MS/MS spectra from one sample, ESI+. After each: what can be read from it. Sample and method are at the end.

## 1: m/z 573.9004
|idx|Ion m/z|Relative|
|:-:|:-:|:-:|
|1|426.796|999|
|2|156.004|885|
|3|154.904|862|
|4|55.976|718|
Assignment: Likely inorganic or metal-containing ion. Confidence 0.65. RT = 1662 s Collision energy 30.

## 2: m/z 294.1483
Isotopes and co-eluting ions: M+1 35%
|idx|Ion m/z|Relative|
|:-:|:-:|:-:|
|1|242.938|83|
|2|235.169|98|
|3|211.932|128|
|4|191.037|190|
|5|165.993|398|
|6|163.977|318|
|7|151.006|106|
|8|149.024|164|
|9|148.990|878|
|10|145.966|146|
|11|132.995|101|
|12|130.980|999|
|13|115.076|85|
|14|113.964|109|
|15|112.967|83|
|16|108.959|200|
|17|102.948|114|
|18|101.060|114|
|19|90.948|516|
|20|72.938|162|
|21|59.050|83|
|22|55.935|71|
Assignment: Probably not a sample metabolite as such: iron adduct ion, FeC12H30O4+. Confidence 0.83. RT = 1679 s Collision energy 30.

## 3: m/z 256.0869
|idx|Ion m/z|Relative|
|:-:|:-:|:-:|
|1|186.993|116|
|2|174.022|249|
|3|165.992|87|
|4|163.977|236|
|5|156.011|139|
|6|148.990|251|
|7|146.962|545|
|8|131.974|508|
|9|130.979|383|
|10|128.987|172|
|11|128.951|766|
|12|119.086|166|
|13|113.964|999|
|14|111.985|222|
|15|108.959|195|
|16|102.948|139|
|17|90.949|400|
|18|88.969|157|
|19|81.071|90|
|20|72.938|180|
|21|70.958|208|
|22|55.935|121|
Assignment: Probably not a sample metabolite as such: iron adduct ion, FeC10H20N2O2+. Confidence 0.95. RT = 1664 s Collision energy 30.

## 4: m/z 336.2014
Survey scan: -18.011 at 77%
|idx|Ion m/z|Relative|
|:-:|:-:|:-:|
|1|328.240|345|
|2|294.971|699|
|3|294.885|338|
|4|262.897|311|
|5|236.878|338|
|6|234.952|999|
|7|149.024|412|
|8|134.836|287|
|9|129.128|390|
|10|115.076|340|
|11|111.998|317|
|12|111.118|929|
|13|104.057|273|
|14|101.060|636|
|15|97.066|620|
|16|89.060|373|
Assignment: Ion formula probably C15H30NO7+. The call may need more than this one scan. Some main peaks are unassigned, so the spectrum may be mixed. RT = 1670 s Collision energy 30.

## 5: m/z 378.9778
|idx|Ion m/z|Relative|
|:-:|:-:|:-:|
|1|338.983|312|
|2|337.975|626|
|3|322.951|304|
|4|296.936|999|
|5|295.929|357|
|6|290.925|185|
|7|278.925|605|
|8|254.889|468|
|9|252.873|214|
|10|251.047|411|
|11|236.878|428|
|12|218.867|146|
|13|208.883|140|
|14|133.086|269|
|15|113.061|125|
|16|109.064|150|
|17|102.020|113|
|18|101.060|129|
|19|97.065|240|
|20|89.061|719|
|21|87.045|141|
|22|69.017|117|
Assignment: Likely inorganic or metal-containing ion. Confidence 0.80. The spectrum may be mixed. RT = 1658 s Collision energy 30.

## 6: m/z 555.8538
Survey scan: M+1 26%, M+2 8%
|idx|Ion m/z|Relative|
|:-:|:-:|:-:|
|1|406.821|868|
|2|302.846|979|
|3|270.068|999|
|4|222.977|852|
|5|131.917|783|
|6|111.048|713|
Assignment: Likely inorganic or metal-containing ion. Confidence 0.65. RT = 1656 s Collision energy 30.

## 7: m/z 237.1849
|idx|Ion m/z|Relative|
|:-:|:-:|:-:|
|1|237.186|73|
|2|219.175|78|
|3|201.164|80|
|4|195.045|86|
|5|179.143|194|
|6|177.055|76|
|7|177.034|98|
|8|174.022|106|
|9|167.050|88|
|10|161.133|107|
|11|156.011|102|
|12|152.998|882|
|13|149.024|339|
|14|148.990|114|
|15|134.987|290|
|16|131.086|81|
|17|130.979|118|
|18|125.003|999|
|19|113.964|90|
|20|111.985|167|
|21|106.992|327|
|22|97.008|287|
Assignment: Ion formula probably C15H25O2+. The call may need more than this one scan. Some main peaks are unassigned, so the spectrum may be mixed. The spectrum may be mixed. RT = 1666 s Collision energy 30.

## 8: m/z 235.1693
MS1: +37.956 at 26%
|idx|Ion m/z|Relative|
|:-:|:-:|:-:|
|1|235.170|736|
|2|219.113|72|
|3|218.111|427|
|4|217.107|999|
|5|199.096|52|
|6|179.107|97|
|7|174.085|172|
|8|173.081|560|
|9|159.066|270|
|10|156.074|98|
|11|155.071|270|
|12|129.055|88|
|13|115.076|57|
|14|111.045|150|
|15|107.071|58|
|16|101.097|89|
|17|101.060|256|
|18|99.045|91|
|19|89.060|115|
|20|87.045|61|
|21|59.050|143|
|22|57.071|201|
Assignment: Ion formula probably C15H23O2+. The call may need more than this one scan. Some main peaks are unassigned, so the spectrum may be mixed. RT = 1668 s Collision energy 30.

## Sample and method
Species named by the depositors: Reticulitermes speratus
Mass spectrometer: Q Exactive
This injection: isolate: QF_MT552; tissue: Queen food; organism: Reticulitermes speratus
